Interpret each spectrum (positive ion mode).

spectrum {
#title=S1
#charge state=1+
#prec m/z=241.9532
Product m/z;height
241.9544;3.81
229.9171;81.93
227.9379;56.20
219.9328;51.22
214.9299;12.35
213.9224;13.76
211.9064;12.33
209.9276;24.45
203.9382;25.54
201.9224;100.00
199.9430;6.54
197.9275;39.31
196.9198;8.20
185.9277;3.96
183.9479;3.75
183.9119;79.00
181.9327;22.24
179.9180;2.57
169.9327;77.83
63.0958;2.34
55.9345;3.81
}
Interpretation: Likely inorganic or metal-containing ion. Observed at 117 s.

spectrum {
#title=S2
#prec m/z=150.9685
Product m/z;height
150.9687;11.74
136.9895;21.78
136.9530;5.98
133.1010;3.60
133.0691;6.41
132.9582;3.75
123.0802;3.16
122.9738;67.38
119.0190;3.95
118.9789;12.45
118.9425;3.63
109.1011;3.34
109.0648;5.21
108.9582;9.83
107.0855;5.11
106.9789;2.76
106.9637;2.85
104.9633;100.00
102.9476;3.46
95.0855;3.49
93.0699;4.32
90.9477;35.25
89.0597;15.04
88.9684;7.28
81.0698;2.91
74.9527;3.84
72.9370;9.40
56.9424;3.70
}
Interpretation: Likely inorganic or metal-containing ion. Observed at 115 s.

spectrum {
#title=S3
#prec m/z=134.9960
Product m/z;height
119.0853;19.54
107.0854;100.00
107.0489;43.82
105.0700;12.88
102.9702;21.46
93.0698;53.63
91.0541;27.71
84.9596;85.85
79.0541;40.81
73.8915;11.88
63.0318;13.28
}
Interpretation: Likely inorganic or metal-containing ion. This scan alone may not settle the call. Observed at 118 s.

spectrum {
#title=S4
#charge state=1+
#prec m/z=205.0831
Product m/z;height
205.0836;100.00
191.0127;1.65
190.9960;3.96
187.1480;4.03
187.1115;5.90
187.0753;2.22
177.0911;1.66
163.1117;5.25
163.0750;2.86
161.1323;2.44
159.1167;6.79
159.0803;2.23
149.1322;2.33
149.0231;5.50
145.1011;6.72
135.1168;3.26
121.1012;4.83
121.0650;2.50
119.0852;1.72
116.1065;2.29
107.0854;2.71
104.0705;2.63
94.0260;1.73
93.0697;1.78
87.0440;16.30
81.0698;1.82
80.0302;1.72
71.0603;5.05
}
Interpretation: Ion formula C10H14NaO3+; adduct and structure open. This ion alone may not settle the call. Observed at 112 s.

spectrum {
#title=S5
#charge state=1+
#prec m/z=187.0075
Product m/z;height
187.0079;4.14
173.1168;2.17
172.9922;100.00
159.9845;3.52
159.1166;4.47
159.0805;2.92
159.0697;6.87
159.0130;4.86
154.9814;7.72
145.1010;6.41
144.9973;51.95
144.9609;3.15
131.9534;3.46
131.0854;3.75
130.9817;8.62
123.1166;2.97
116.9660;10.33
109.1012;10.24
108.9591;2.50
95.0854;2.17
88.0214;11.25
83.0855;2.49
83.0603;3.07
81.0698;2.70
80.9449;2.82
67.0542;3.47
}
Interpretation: Precursor loses C2H2O to 144.9973. Formula: undetermined. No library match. Observed at 117 s.

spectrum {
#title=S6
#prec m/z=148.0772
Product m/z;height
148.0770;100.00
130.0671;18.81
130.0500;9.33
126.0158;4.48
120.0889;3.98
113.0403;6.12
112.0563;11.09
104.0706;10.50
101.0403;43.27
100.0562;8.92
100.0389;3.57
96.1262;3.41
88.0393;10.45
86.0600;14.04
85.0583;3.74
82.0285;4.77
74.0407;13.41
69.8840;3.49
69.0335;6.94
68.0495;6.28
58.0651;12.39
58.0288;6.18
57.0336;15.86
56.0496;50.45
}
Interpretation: Precursor loses H2O to 130.0671, H2O + NH3 to 113.0403, 2 H2O to 112.0563. Small ions: 86.0600 C4H8NO+, 82.0285 C4H4NO+, 68.0495 C4H6N+, 58.0651 C3H8N+, 58.0288 C2H4NO+, 57.0336 C3H5O+, 56.0496 C3H6N+. Formula: undetermined. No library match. Observed at 120 s.

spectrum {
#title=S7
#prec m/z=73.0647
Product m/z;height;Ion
73.0647;80.91;C4H9O+ (precursor)
57.7198;2.11;
55.0544;100.00;C4H7+
53.0388;3.43;
53.0024;4.49;
}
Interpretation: C4H9O+; most likely C4H8O as [M+H]+. No structure assigned. Likely class: Organooxygen compounds. Observed at 121 s.
Chance of each structure for C4H8O [M+H]+: 47% Butanone, CCC(C)=O; 11% 2-methylpropanal, CC(C)C=O; 42% other

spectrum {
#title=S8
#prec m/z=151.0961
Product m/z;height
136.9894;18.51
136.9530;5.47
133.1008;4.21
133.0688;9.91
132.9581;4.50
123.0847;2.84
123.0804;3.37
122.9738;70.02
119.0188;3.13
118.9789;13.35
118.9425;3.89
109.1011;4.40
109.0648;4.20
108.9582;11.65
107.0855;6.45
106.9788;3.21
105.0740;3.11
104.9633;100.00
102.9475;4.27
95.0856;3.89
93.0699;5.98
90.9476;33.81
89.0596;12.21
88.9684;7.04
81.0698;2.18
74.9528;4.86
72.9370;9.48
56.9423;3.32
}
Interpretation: C6H15O4+; most likely C6H14O4 as [M+H]+. No structure assigned. Some main peaks are unassigned, so the spectrum may be mixed. Observed at 113 s.

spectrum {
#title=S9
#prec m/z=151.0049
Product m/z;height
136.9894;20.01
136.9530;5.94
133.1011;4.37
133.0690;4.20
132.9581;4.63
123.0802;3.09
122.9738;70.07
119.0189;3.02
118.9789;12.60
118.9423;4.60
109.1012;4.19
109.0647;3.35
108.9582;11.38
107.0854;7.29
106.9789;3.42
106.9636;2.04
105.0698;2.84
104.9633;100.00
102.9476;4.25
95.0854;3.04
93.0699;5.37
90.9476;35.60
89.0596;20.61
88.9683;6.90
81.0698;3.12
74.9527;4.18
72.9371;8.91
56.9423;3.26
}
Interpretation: Likely inorganic or metal-containing ion. Observed at 120 s.

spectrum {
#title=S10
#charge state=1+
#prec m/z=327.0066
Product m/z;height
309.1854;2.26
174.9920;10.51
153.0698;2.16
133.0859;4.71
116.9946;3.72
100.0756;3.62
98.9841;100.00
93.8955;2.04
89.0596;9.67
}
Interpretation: Tentative composition C9H19Cl3O4P+. Likely class: Organic phosphoric acids and derivatives. This scan alone may not settle the call. Observed at 118 s.
Chance of each structure for C9H18Cl3O4P [M+H]+: 28% Tris(1-chloro-2-propyl)phosphate, CC(CCl)OP(=O)(OC(C)CCl)OC(C)CCl; 3% Tris(2-chloropropyl) phosphate, CC(Cl)COP(=O)(OCC(C)Cl)OCC(C)Cl; 69% other

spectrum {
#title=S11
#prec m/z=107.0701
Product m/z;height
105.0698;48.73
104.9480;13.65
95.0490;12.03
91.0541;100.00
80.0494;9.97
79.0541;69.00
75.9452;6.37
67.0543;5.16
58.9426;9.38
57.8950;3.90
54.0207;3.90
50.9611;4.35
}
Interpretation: Tentative composition C4H11O3+. This spectrum alone may not be enough to confirm it. Observed at 119 s.

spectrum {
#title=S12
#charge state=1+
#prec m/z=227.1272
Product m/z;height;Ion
227.1260;4.25;C12H19O4+ (precursor)
212.9634;4.99;
209.1536;2.57;
196.0636;2.95;
191.1794;3.20;
165.0908;16.50;C10H13O2+
149.1322;6.44;C11H17+
139.0752;4.04;C8H11O2+
135.1165;4.54;C10H15+
133.0858;2.90;
132.0213;2.68;
121.1011;4.06;C9H13+
121.0646;100.00;C8H9O+
109.1013;5.58;C8H13+
107.0854;3.10;
97.1011;4.14;C7H13+
95.0854;5.02;C7H11+
95.0489;3.03;
93.0697;16.44;C7H9+
92.0574;3.70;
91.0542;6.77;C7H7+
89.0597;31.15;C4H9O2+
85.0647;3.45;
83.0856;2.62;
81.0698;3.71;
69.0698;4.64;C5H9+
67.0541;3.23;
57.0700;2.74;
}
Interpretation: C12H19O4+; most likely C12H18O4 as [M+H]+. No structure assigned. Observed at 117 s.
Chance of each structure for C12H18O4 [M+H]+: 43% 2-[2-(2-phenoxyethoxy)ethoxy]ethanol, OCCOCCOCCOc1ccccc1; 57% other

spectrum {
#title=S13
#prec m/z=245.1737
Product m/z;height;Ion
227.1427;4.28;
227.1035;8.18;
215.1022;70.26;
212.1748;3.38;
203.1063;3.09;
200.0915;27.61;
199.1109;4.18;
197.0917;33.98;
183.8729;2.93;
175.1482;3.69;
147.1159;2.84;
143.0848;3.37;
133.0492;11.19;C5H9O4+
132.0650;7.84;
122.0678;2.72;
115.0389;100.00;C5H7O3+
114.0548;12.10;
111.0551;3.49;
87.0439;16.33;C4H7O2+
57.0700;17.69;C4H9+
56.0225;2.62;
}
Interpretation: Tentative composition C13H25O4+. Observed at 118 s.

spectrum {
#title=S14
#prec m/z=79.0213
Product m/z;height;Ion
79.0212;100.00;C2H7OS+ (precursor)
63.9978;54.49;
62.9899;1.58;
62.0186;4.49;
61.0108;17.37;C2H5S+
}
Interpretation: C2H6OS, seen as [M+H]+; assigned to Dimethyl sulfoxide, C[S+](C)[O-]. Observed at 111 s.
Chance of each structure for C2H6OS [M+H]+: 90% Dimethyl sulfoxide, C[S+](C)[O-]; 10% other

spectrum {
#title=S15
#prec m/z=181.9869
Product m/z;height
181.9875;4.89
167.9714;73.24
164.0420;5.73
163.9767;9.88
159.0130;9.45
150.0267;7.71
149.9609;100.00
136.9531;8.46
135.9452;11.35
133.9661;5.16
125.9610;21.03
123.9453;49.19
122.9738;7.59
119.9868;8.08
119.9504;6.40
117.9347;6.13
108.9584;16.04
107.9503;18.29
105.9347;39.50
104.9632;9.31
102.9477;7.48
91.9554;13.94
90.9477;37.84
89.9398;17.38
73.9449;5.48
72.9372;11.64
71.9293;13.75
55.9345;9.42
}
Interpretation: Likely inorganic or metal-containing ion. Observed at 115 s.

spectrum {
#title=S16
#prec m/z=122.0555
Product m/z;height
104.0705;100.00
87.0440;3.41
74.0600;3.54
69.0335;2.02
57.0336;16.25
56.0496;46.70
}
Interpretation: Small ions: 56.0496 C3H6N+. Formula: undetermined. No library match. Observed at 117 s.

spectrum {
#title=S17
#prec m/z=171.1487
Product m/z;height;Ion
171.1490;100.00;C9H19N2O+ (precursor)
157.0176;45.75;
155.0022;1.81;
153.1273;1.18;
153.0911;2.67;
153.0412;2.41;
143.0019;3.27;
135.1168;1.81;
128.9862;3.54;
125.0962;3.55;C8H13O+
115.0389;2.63;
114.9708;1.92;
111.0805;2.31;C7H11O+
109.1011;1.14;
107.0855;1.57;
106.9637;2.69;
101.0596;1.21;
97.0647;1.18;
93.0699;1.41;
89.0709;41.87;C3H9N2O+
87.0440;4.68;
83.0854;5.39;C6H11+
73.0284;5.29;
72.0443;18.15;C3H6NO+
71.0491;2.40;C4H7O+
69.0699;2.87;C5H9+
57.0700;7.15;C4H9+
55.0543;1.21;
}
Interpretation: Tentative composition C9H19N2O+. Observed at 120 s.

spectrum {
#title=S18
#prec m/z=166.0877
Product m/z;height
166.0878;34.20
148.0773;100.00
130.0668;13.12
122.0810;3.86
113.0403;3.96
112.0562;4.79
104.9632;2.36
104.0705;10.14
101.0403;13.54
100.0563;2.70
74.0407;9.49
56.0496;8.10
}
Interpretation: Tentative composition C9H12NO2+. This ion alone may not settle the call. Observed at 119 s.

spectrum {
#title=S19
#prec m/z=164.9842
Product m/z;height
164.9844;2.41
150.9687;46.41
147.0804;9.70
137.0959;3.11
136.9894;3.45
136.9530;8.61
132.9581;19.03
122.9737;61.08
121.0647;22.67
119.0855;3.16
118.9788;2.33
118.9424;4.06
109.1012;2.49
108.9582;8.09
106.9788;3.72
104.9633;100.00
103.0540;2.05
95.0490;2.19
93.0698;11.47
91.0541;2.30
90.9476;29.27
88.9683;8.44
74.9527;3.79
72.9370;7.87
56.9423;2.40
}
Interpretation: Probably not a sample metabolite as such: iron adduct ion, FeC3H9O4+. Observed at 117 s.

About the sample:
Acquired on: Q Exactive HF
Study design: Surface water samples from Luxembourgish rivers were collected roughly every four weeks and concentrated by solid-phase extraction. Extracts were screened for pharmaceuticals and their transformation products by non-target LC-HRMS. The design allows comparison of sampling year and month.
Method: LC-HRMS Q Exactive HF, positive mode
Material: river surface water
Setting: river, Luxembourg monitoring
Extract: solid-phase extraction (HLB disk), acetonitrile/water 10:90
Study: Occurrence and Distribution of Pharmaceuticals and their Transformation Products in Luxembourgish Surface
